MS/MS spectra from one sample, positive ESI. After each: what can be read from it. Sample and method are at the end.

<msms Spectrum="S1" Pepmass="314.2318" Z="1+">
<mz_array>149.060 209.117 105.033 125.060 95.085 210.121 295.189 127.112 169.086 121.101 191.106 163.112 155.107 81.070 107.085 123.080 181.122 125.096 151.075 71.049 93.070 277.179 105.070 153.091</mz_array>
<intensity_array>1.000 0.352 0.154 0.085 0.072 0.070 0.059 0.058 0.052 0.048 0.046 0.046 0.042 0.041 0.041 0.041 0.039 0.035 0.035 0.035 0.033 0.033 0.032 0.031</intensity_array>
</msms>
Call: Likely formula C17H28O4 ([M+NH4]+, ion C17H32NO4+). Confidence 0.72. Eluted at 2.8 min.
Peak assignments: 169.086 = C9H13O3+ (loss of C8H19NO) | 163.112 = C11H15O+ (loss of C6H17NO3) | 155.107 = C9H15O2+ (loss of C8H17NO2) | 149.060 = C9H9O2+ (loss of C8H23NO2) | 127.112 = C8H15O+ (loss of C9H17NO3) | 125.060 = C7H9O2+ (loss of C10H23NO2) | 123.080 = C8H11O+ (loss of C9H21NO3) | 121.101 = C9H13+ (loss of C8H19NO4) | 107.085 = C8H11+ | 105.033 = C7H5O+ | 95.085 = C7H11+ | 81.070 = C6H9+

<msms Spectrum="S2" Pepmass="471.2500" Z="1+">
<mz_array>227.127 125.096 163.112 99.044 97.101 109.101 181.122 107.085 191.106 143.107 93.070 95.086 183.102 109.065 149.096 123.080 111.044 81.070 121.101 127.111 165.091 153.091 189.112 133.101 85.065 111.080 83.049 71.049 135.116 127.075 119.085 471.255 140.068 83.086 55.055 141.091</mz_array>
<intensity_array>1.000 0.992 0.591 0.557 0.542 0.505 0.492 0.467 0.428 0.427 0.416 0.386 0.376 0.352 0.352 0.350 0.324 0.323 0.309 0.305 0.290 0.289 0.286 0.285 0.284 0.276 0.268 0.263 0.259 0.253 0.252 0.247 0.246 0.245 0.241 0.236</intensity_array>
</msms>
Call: Ranked ion formulas (unconfirmed): C24H40O7P+ (score 0.30, explains 100%). Small ions: 135.116 C10H15+, 133.101 C10H13+, 121.101 C9H13+, 119.085 C9H11+, 109.101 C8H13+, 107.085 C8H11+, 97.101 C7H13+, 95.086 C7H11+, 93.070 C7H9+, 83.086 C6H11+, 81.070 C6H9+, 55.055 C4H7+. Eluted at 3.2 min.

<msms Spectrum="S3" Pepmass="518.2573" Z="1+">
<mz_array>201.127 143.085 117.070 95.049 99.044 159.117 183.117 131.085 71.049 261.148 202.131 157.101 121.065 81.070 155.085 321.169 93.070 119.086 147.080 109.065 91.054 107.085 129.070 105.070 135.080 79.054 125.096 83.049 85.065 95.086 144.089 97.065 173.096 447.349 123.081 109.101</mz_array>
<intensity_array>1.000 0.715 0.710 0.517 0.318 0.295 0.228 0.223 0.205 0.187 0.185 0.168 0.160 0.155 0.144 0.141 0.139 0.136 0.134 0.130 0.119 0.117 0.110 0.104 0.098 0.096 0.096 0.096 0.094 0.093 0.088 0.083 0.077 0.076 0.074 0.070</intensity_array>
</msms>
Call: Likely formula C24H36O11 ([M+NH4]+, ion C24H40NO11+). A better scan would help confirm this. Confidence 0.86. Eluted at 3.2 min.
Peak assignments: 321.169 = C18H25O5+ (loss of C6H15NO6) | 261.148 = C16H21O3+ | 201.127 = C14H17O+ | 183.117 = C14H15+ | 173.096 = C12H13O+ | 159.117 = C12H15+ | 157.101 = C12H13+ | 155.085 = C12H11+ | 147.080 = C10H11O+ | 143.085 = C11H11+ | 135.080 = C9H11O+ | 131.085 = C10H11+ | 129.070 = C10H9+ | 125.096 = C8H13O+ | 123.081 = C8H11O+ | 121.065 = C8H9O+ | 119.086 = C9H11+ | 117.070 = C9H9+ | 109.101 = C8H13+ | 109.065 = C7H9O+ | 107.085 = C8H11+ | 105.070 = C8H9+ | 99.044 = C5H7O2+ | 97.065 = C6H9O+ | 95.086 = C7H11+ | 95.049 = C6H7O+ | 93.070 = C7H9+ | 91.054 = C7H7+ | 85.065 = C5H9O+ | 83.049 = C5H7O+ | 81.070 = C6H9+ | 79.054 = C6H7+ | 71.049 = C4H7O+

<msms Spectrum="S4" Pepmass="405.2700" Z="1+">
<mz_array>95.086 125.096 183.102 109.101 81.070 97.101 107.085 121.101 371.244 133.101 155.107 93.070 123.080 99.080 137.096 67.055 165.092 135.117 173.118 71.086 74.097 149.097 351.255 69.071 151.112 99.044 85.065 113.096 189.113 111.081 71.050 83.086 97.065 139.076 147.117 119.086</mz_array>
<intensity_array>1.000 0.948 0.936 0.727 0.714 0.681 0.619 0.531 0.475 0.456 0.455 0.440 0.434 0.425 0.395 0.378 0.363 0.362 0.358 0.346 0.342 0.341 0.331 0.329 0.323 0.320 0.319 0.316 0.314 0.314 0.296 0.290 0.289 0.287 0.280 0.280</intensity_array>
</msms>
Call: Ranked ion formulas (unconfirmed): C18H37N4O6+ (score 0.13, explains 100%). Small ions: 151.112 C10H15O+, 149.097 C10H13O+, 147.117 C11H15+, 135.117 C10H15+, 133.101 C10H13+, 121.101 C9H13+, 119.086 C9H11+, 111.081 C7H11O+, 109.101 C8H13+, 107.085 C8H11+, 99.044 C5H7O2+, 97.101 C7H13+, 97.065 C6H9O+, 95.086 C7H11+, 93.070 C7H9+, 85.065 C5H9O+, 83.086 C6H11+, 81.070 C6H9+, 74.097 C4H12N+, 71.086 C5H11+, 71.050 C4H7O+, 69.071 C5H9+, 67.055 C5H7+. Eluted at 3.3 min.

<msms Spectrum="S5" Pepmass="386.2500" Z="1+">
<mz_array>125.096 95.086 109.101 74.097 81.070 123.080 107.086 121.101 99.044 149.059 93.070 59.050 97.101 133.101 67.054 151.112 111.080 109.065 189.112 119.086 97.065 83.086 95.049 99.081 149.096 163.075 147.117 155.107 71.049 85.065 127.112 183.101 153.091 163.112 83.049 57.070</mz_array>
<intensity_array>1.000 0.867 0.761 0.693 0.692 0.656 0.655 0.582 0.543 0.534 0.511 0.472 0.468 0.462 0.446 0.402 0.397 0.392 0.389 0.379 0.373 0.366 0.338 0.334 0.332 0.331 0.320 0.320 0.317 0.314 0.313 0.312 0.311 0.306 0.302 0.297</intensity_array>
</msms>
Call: Small ions: 147.117 C11H15+, 133.101 C10H13+, 121.101 C9H13+, 119.086 C9H11+, 109.101 C8H13+, 107.086 C8H11+, 97.101 C7H13+, 95.086 C7H11+, 93.070 C7H9+, 83.086 C6H11+, 81.070 C6H9+, 74.097 C4H12N+, 67.054 C5H7+, 59.050 C3H7O+, 57.070 C4H9+. Eluted at 3.4 min.

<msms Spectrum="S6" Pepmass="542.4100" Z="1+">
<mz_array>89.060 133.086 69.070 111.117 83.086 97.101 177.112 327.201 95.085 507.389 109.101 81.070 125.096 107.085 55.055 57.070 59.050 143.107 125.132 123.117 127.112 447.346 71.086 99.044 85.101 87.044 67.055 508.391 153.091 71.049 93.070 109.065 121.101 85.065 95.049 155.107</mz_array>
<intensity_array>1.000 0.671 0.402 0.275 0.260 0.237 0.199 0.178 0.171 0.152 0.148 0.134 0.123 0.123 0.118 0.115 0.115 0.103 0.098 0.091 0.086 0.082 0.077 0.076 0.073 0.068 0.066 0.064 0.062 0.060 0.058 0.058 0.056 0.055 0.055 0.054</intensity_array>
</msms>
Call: Small ions: 125.132 C9H17+, 123.117 C9H15+, 121.101 C9H13+, 111.117 C8H15+, 109.101 C8H13+, 107.085 C8H11+, 97.101 C7H13+, 95.085 C7H11+, 93.070 C7H9+, 89.060 C4H9O2+, 87.044 C4H7O2+, 85.101 C6H13+, 83.086 C6H11+, 81.070 C6H9+, 71.086 C5H11+, 69.070 C5H9+, 67.055 C5H7+, 59.050 C3H7O+, 57.070 C4H9+, 55.055 C4H7+. Possible markers: 89.060 (polyethylene glycol unit). Eluted at 3.5 min.

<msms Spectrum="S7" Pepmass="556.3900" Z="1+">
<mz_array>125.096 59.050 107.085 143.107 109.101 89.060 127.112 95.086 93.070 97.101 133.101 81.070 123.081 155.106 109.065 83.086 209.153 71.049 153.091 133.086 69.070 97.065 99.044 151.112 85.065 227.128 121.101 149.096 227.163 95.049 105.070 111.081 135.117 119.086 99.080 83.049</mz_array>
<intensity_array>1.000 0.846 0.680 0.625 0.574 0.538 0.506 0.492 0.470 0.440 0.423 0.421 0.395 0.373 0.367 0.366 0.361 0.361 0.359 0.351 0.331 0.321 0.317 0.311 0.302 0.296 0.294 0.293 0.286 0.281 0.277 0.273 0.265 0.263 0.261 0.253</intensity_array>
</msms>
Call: Small ions: 135.117 C10H15+, 133.101 C10H13+, 121.101 C9H13+, 119.086 C9H11+, 109.101 C8H13+, 107.085 C8H11+, 105.070 C8H9+, 97.101 C7H13+, 95.086 C7H11+, 93.070 C7H9+, 89.060 C4H9O2+, 83.086 C6H11+, 81.070 C6H9+, 69.070 C5H9+, 59.050 C3H7O+. Possible markers: 89.060 (polyethylene glycol unit). Eluted at 3.6 min.

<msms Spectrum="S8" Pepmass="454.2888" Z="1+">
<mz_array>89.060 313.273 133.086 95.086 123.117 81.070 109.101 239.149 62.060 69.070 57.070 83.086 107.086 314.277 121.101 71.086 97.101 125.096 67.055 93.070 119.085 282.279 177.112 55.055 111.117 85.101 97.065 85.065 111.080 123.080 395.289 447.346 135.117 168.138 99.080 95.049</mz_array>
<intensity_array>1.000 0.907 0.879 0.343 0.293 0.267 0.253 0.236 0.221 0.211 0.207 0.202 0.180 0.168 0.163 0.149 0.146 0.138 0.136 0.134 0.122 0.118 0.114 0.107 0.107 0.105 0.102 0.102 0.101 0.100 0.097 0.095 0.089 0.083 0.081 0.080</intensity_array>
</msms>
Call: Likely the lipid LPE 16:0 (C21H44NO7P, [M+H]+). Confidence 0.74. Eluted at 4.1 min.
Peak assignments: 395.289 = C20H44O5P+ (loss of CHNO2) | 313.273 = C19H37O3+ (loss of C2H8NO4P) | 282.279 = C18H36NO+ (loss of C3H9O6P) | 177.112 = C8H17O4+ | 168.138 = C10H18NO+ | 135.117 = C10H15+ | 133.086 = C6H13O3+ | 125.096 = C8H13O+ | 123.117 = C9H15+ | 123.080 = C8H11O+ | 121.101 = C9H13+ | 119.085 = C9H11+ | 111.117 = C8H15+ | 111.080 = C7H11O+ | 109.101 = C8H13+ | 107.086 = C8H11+ | 99.080 = C6H11O+ | 97.101 = C7H13+ | 97.065 = C6H9O+ | 95.086 = C7H11+ | 95.049 = C6H7O+ | 93.070 = C7H9+ | 89.060 = C4H9O2+ | 85.101 = C6H13+ | 85.065 = C5H9O+ | 83.086 = C6H11+ | 81.070 = C6H9+ | 71.086 = C5H11+ | 69.070 = C5H9+ | 67.055 = C5H7+ | 62.060 = C2H8NO+ | 57.070 = C4H9+ | 55.055 = C4H7+

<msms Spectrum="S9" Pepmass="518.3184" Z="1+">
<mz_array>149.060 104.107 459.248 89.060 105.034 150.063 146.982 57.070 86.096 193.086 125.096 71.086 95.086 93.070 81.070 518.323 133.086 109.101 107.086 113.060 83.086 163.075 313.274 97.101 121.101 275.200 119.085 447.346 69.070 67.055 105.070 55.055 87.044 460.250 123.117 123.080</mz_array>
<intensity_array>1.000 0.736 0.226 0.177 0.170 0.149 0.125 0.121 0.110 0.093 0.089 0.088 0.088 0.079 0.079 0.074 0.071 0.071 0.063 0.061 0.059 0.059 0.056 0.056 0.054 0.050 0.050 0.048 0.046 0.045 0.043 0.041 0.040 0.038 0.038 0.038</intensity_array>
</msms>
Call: A weak lead: LPC 16:0, C24H50NO7P, [M+Na]+. Confidence 0.69. Eluted at 4.1 min.
Peak assignments: 518.323 = precursor | 459.248 = C21H41NaO7P+ (loss of C3H9N) | 313.274 = C19H37O3+ | 193.086 = C11H13O3+ | 163.075 = C10H11O2+ | 149.060 = C9H9O2+ | 146.982 = C2H5NaO4P+ | 125.096 = C8H13O+ | 121.101 = C9H13+ | 119.085 = C9H11+ | 113.060 = C6H9O2+ | 109.101 = C8H13+ | 107.086 = C8H11+ | 105.070 = C8H9+ | 105.034 = C7H5O+ | 104.107 = C5H14NO+ | 97.101 = C7H13+ | 95.086 = C7H11+ | 93.070 = C7H9+ | 86.096 = C5H12N+ | 83.086 = C6H11+ | 81.070 = C6H9+ | 71.086 = C5H11+ | 69.070 = C5H9+ | 67.055 = C5H7+ | 57.070 = C4H9+ | 55.055 = C4H7+

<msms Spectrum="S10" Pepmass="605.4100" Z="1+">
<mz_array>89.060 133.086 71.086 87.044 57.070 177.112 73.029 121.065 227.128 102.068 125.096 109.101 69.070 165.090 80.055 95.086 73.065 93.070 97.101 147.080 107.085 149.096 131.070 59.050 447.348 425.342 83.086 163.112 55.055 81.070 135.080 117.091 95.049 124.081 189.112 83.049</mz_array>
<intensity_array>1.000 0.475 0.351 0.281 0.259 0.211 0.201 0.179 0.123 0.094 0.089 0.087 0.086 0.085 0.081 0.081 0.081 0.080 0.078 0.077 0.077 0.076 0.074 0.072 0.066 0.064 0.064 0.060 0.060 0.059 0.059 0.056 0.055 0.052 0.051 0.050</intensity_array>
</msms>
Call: Ranked ion formulas (unconfirmed): C32H61O8S+ (score 0.12, explains 97%). Small ions: 109.101 C8H13+, 107.085 C8H11+, 97.101 C7H13+, 95.086 C7H11+, 93.070 C7H9+, 89.060 C4H9O2+, 87.044 C4H7O2+, 83.086 C6H11+, 81.070 C6H9+, 73.065 C4H9O+, 73.029 C3H5O2+, 71.086 C5H11+, 69.070 C5H9+, 59.050 C3H7O+, 57.070 C4H9+, 55.055 C4H7+. Possible markers: 89.060 (polyethylene glycol unit). Eluted at 4.1 min.

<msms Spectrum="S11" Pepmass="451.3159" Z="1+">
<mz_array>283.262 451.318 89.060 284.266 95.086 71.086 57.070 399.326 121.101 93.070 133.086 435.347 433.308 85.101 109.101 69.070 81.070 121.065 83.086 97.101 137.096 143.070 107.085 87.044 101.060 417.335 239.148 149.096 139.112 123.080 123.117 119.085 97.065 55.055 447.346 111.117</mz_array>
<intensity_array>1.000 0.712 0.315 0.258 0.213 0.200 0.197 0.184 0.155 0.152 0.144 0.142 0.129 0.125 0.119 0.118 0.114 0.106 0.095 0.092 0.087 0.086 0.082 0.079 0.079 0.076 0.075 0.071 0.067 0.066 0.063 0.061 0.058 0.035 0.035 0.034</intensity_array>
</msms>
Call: Ranked ion formulas (unconfirmed): C25H43N2O5+ (score 0.79, explains 84%). Top candidate: [M+H]+ of C25H42N2O5. If C25H43N2O5+: fragments: 433.308 C25H41N2O4+, 283.262 C18H35O2+, 149.096 C10H13O+, 143.070 C7H11O3+, 139.112 C9H15O+, 137.096 C9H13O+, 123.117 C9H15+, 123.080 C8H11O+, 121.101 C9H13+, 121.065 C8H9O+, 119.085 C9H11+, 109.101 C8H13+, 107.085 C8H11+, 101.060 C5H9O2+, 97.101 C7H13+, 97.065 C6H9O+, 95.086 C7H11+, 93.070 C7H9+, 87.044 C4H7O2+, 85.101 C6H13+, 83.086 C6H11+, 81.070 C6H9+, 71.086 C5H11+, 69.070 C5H9+, 57.070 C4H9+. Eluted at 5.3 min.

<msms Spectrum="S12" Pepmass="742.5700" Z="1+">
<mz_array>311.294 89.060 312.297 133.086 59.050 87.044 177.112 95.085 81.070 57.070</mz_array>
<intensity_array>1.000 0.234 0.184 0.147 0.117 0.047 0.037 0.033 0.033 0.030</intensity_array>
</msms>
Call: [M+NH4]+ of C38H76O12; a weak lead is CCCCCCCCCCCCCCCCCC(=O)OCCOCCOCCOCCOCCOCCOCCOCCOCCOCCO or something close to it. Likely class: Fatty Acyls. Confidence 0.66. Eluted at 5.5 min.
Structure candidates for C38H76O12 [M+NH4]+, most likely first: CCCCCCCCCCCCCCCCCC(=O)OCCOCCOCCOCCOCCOCCOCCOCCOCCOCCO: 66% | none of these: 34%
Peak assignments: 311.294 = C20H39O2+ | 133.086 = C6H13O3+ | 89.060 = C4H9O2+ | 87.044 = C4H7O2+ | 59.050 = C3H7O+

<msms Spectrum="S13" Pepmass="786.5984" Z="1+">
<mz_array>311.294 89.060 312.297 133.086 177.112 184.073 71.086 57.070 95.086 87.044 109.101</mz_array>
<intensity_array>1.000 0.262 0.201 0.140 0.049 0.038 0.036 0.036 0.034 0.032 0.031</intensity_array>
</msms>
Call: [M+NH4]+ of C40H80O13; a weak lead is CCCCCCCCCCCCCCCCCC(=O)OCCOCCOCCOCCOCCOCCOCCOCCOCCOCCOCCO or something close to it. Likely class: Fatty Acyls. Confidence 0.67. Eluted at 5.5 min.
Structure candidates for C40H80O13 [M+NH4]+, most likely first: CCCCCCCCCCCCCCCCCC(=O)OCCOCCOCCOCCOCCOCCOCCOCCOCCOCCOCCO: 67% | none of these: 33%
Peak assignments: 311.294 = C20H39O2+ | 177.112 = C8H17O4+ | 133.086 = C6H13O3+ | 89.060 = C4H9O2+

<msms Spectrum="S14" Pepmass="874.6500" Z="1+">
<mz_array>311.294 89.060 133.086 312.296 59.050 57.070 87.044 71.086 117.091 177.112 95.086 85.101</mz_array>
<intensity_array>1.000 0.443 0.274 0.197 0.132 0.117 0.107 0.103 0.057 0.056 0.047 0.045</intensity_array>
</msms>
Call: Likely formula C44H88O15 ([M+NH4]+, ion C44H92NO15+). Confidence 0.86. Eluted at 5.5 min.
Structure candidates for C44H88O15 [M+NH4]+, most likely first: CCCCCCCCCCCCCCCCCC(=O)OCCOCCOCCOCCOCCOCCOCCOCCOCCOCCOCCOCCOCCO (in silico): 22% | none of these: 78%
Peak assignments: 311.294 = C20H39O2+ | 177.112 = C8H17O4+ | 133.086 = C6H13O3+ | 117.091 = C6H13O2+ | 95.086 = C7H11+ | 89.060 = C4H9O2+ | 87.044 = C4H7O2+ | 85.101 = C6H13+ | 71.086 = C5H11+ | 59.050 = C3H7O+ | 57.070 = C4H9+

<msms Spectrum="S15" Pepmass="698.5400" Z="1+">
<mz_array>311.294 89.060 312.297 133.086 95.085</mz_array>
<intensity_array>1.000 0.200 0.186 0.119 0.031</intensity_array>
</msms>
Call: Likely CCCCCCCCCCCCCCCCCC(=O)OCCOCCOCCOCCOCCOCCOCCOCCOCCO or a close isomer (C36H72O11, [M+NH4]+). Likely class: Fatty Acyls. Confidence 0.74. Eluted at 5.5 min.
Structure candidates for C36H72O11 [M+NH4]+, most likely first: CCCCCCCCCCCCCCCCCC(=O)OCCOCCOCCOCCOCCOCCOCCOCCOCCO: 74% | none of these: 26%
Peak assignments: 311.294 = C20H39O2+ | 133.086 = C6H13O3+ | 89.060 = C4H9O2+

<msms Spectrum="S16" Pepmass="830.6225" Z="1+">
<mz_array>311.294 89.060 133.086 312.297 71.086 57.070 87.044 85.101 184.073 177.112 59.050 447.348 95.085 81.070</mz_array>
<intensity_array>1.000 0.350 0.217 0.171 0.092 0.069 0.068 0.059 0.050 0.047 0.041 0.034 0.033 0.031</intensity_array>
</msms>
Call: Likely CCCCCCCCCCCCCCCCCC(=O)OCCOCCOCCOCCOCCOCCOCCOCCOCCOCCOCCOCCO or a close isomer (C42H84O14, [M+NH4]+). Likely class: Fatty Acyls. Confidence 0.71. Eluted at 5.5 min.
Structure candidates for C42H84O14 [M+NH4]+, most likely first: CCCCCCCCCCCCCCCCCC(=O)OCCOCCOCCOCCOCCOCCOCCOCCOCCOCCOCCOCCO: 71% | none of these: 29%
Peak assignments: 311.294 = C20H39O2+ | 177.112 = C8H17O4+ | 133.086 = C6H13O3+ | 89.060 = C4H9O2+ | 87.044 = C4H7O2+ | 85.101 = C6H13+ | 71.086 = C5H11+ | 59.050 = C3H7O+ | 57.070 = C4H9+

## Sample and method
Organism or sample type: Homo sapiens
MS platform: Q Exactive
Study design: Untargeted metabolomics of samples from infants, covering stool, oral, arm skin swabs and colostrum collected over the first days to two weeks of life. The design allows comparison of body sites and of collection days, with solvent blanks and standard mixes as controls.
Time: day 7
Material: oral cavity swab
Extract: ethanol-water (9:1)
Method: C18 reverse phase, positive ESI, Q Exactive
Keywords: SEED, untargeted metabolomics, fecal
MassIVE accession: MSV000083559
